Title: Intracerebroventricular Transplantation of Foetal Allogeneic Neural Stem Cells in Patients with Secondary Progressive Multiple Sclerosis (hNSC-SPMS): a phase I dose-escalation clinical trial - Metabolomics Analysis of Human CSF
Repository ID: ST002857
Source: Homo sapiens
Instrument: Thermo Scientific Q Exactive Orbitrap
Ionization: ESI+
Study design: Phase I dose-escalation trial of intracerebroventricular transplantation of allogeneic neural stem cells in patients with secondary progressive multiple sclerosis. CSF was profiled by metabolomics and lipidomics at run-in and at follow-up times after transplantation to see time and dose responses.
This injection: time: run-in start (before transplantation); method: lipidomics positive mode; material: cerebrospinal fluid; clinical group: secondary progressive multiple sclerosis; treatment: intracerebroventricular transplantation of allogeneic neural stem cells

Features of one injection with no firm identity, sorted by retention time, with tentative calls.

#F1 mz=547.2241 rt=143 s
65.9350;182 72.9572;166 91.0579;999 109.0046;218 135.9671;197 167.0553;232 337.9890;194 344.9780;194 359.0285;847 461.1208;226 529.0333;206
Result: Likely siloxane background ion. A better scan would help confirm this. Estimated probability 0.93.

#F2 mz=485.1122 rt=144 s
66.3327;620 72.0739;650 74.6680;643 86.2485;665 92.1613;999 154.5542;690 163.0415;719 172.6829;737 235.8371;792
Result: Tentative composition C23H21F3N2NaO3S+. This ion alone may not settle the call. Some main peaks are unassigned, so the spectrum may be mixed.

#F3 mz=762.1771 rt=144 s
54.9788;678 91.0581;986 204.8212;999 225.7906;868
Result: Likely siloxane background ion. A better scan would help confirm this. Estimated probability 0.93.

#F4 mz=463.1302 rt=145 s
73.0476;297 91.0579;999[C4H11S+] 149.0450;43 167.0553;347 223.0641;53 225.0428;95 299.0605;71 342.9964;115 344.9751;117 359.0280;405
Result: Tentative composition C23H22F3N2O3S+. Class: Organooxygen compounds. Estimated probability 0.90.

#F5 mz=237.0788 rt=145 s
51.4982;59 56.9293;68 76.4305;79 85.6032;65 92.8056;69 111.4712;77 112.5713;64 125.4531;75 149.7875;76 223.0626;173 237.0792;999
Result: Likely siloxane background ion. A better scan would help confirm this. Estimated probability 0.93.

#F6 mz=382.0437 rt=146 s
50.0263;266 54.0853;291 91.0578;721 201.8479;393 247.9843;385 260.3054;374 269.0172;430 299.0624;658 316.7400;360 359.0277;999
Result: Likely siloxane background ion. A better scan would help confirm this. Estimated probability 0.93.

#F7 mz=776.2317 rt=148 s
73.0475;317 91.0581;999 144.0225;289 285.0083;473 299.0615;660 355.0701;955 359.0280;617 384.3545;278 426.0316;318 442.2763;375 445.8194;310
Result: Likely siloxane background ion. Estimated probability 0.95.

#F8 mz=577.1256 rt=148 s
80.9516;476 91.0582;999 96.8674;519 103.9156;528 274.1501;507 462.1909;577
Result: Likely siloxane background ion. A better scan would help confirm this. Estimated probability 0.93.

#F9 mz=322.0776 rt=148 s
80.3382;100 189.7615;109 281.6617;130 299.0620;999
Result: Likely siloxane background ion. A better scan would help confirm this. Estimated probability 0.93.

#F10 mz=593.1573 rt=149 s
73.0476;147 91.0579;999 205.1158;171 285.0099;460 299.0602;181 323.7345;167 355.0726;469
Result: Likely siloxane background ion. Estimated probability 0.95.

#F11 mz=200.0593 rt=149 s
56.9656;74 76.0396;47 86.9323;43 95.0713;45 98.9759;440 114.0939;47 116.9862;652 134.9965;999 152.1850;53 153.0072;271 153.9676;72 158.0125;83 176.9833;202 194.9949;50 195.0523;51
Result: Reads as calcium adduct ion (CaC8H13N2Na+). Estimated probability 0.68.

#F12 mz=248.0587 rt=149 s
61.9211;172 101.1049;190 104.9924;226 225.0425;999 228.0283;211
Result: Likely siloxane background ion. A better scan would help confirm this. Estimated probability 0.93.

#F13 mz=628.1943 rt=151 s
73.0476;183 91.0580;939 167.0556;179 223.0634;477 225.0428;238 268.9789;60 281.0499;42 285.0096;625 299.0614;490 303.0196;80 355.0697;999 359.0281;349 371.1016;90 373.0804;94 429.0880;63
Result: Likely siloxane background ion. Estimated probability 0.95.

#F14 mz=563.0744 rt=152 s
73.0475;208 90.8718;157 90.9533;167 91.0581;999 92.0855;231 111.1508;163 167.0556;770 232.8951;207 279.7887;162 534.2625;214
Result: Likely siloxane background ion. Estimated probability 0.95.

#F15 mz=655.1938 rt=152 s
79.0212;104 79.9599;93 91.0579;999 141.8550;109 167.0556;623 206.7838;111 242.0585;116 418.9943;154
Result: Likely siloxane background ion. Estimated probability 0.95.
